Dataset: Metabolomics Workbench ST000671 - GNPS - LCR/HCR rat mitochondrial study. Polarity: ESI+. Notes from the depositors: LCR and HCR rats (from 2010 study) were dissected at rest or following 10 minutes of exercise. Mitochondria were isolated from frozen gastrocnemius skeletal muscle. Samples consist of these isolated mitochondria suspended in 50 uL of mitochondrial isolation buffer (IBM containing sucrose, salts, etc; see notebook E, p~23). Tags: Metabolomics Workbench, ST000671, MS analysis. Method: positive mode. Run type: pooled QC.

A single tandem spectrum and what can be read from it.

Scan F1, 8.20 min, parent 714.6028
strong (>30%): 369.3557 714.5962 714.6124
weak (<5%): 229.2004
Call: Tentative composition C43H81NNaO5+. This ion alone may not settle the call. Some main peaks are unassigned, so the spectrum may be mixed.
